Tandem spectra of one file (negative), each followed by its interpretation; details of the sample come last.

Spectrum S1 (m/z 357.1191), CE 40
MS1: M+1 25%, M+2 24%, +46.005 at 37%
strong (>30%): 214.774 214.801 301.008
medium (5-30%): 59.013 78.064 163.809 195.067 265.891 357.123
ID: Composition C16H21O9-; not identified further. This scan alone may not settle the call. Some main peaks are unassigned, so the spectrum may be mixed. Eluted at 276 s.

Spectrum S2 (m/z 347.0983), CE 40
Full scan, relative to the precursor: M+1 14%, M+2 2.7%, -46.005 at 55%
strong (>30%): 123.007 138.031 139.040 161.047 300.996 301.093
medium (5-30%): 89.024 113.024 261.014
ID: Composition C14H19O10-; not identified further. This scan alone may not settle the call. Eluted at 276 s.

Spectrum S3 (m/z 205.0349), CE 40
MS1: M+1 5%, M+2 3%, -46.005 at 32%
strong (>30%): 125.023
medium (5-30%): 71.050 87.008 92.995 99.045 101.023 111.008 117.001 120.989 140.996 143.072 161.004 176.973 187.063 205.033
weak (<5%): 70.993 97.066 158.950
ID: Assigned ions: 125.023 C6H5O3-, 101.023 C4H5O3-, 87.008 C3H3O3-, 71.050 C4H7O-. Best ion formula, uncertain: C7H9O7-. Eluted at 277 s.

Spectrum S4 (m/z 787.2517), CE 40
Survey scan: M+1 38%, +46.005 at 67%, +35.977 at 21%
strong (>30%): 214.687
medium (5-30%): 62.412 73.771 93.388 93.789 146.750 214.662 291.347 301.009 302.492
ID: Best ion formula, uncertain: C31H47O23-. This scan alone may not settle the call. Some main peaks are unassigned, so the spectrum may be mixed. Eluted at 277 s.

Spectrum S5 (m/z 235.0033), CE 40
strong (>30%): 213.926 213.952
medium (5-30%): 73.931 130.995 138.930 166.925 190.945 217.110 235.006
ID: Likely inorganic or metal-containing ion. The spectrum may be mixed. Eluted at 278 s.

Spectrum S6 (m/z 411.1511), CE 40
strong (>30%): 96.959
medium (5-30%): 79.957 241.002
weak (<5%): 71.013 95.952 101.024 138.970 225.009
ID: Best ion formula, uncertain: C16H27O12-. This ion alone may not settle the call. The spectrum may be mixed. Eluted at 278 s.

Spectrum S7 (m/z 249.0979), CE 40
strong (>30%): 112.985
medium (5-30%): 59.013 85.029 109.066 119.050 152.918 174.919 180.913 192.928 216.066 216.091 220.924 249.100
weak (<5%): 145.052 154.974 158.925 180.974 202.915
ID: Likely inorganic or metal-containing ion. The spectrum may be mixed. Eluted at 278 s.

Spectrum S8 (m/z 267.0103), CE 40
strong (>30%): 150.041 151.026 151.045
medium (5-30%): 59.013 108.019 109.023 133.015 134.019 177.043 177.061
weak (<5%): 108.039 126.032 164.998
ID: Unknown. The spectrum may be mixed. Eluted at 279 s.

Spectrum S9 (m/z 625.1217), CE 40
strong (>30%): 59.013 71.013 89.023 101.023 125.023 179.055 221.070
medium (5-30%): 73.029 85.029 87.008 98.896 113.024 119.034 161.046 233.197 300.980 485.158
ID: Unassigned. The spectrum may be mixed. Eluted at 279 s.

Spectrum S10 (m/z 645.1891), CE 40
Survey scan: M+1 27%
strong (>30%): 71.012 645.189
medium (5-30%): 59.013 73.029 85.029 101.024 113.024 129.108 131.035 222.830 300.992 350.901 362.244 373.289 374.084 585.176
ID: No confident match or formula. Eluted at 279 s.

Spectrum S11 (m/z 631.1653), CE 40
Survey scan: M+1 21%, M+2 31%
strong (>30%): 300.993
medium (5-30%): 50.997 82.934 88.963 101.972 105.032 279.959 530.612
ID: Composition C24H36ClO17-; not identified further. This ion alone may not settle the call. Eluted at 280 s.

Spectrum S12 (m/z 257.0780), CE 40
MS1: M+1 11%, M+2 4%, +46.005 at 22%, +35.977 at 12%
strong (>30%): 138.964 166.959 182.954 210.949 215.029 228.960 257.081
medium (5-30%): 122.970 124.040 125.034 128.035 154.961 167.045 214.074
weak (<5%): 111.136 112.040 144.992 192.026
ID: Likely inorganic or metal-containing ion. Eluted at 280 s.

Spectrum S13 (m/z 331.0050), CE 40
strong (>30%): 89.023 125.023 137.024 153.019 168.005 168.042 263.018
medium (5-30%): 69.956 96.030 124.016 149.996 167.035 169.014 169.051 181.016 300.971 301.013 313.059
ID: Unassigned. The spectrum may be mixed. Eluted at 280 s.

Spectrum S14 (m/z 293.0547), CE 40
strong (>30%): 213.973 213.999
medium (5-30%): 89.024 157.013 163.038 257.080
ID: Ion C10H14ClN2O6-, likely [M+Cl]- of C10H14N2O6; structure open. This ion alone may not settle the call. The spectrum may be mixed. Eluted at 280 s.

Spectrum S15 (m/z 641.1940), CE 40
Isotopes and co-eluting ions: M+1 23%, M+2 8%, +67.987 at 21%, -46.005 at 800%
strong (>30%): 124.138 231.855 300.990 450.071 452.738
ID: Composition C25H37O19-; not identified further. This ion alone may not settle the call. Some main peaks are unassigned, so the spectrum may be mixed. Eluted at 281 s.

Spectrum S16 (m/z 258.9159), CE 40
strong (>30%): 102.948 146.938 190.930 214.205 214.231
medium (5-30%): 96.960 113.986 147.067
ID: Likely inorganic or metal-containing ion. This scan alone may not settle the call. The spectrum may be mixed. Eluted at 281 s.

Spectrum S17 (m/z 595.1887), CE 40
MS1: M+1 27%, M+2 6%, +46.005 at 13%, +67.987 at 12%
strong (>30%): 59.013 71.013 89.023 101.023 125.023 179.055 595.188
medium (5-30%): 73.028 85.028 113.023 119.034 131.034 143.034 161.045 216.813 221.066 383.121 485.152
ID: Unknown. Eluted at 281 s.

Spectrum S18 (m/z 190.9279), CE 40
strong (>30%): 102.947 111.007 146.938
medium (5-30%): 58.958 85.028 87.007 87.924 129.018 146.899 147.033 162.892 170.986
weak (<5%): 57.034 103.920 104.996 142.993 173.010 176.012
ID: Likely inorganic or metal-containing ion. The spectrum may be mixed. Eluted at 281 s.

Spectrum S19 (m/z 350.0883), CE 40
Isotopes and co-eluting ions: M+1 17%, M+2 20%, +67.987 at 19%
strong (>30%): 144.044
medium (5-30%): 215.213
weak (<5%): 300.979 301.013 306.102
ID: Best ion formula, uncertain: C16H16NO8-. This scan alone may not settle the call. Eluted at 281 s.

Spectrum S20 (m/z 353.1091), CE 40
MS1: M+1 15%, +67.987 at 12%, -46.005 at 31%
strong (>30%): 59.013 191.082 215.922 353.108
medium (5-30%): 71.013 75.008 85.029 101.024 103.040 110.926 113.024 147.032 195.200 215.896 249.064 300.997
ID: Main product ions: 113.024 C5H5O3-, 103.040 C4H7O3-, 85.029 C4H5O2-, 59.013 C2H3O2-. Best ion formula, uncertain: C13H21O11-. Some main peaks are unassigned, so the spectrum may be mixed. Eluted at 281 s.

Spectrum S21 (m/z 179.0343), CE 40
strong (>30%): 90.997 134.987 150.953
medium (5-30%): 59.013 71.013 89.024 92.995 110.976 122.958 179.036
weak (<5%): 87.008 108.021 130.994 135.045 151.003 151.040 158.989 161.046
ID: Best ion formula, uncertain: C9H7O4-. This spectrum alone may not be enough to confirm it. Some main peaks are unassigned, so the spectrum may be mixed. The spectrum may be mixed. Eluted at 281 s.

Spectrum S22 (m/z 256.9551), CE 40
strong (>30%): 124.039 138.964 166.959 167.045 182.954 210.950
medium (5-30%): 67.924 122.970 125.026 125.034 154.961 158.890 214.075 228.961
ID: Likely inorganic or metal-containing ion. The spectrum may be mixed. Eluted at 282 s.

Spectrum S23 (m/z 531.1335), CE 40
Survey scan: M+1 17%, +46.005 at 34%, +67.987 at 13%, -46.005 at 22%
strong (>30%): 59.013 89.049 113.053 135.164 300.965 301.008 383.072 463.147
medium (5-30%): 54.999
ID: Best ion formula, uncertain: C20H26F3O13-. This ion alone may not settle the call. Eluted at 282 s.

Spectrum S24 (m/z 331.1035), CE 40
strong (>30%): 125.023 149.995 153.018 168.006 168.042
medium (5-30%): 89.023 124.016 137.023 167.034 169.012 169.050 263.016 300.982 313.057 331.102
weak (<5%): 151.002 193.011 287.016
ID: Fragment formulas: 153.018 C7H5O4-, 125.023 C6H5O3-. Ion C14H19O9-, likely [M-H]- of C14H20O9; structure open. The spectrum may be mixed. Eluted at 283 s.

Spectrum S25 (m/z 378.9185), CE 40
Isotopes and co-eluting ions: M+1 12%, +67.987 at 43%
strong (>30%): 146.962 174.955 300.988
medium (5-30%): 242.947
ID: Likely inorganic or metal-containing ion. Eluted at 283 s.

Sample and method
Organism or sample type: Triticum aestivum
Instrument: Thermo Q Exactive HF-X Orbitrap
Sample: material: grain; strain: Zhoumai 22; extract: 80% methanol; method: negative polarity, C18; cultivar: ZM22; sample source: wheat grains
Data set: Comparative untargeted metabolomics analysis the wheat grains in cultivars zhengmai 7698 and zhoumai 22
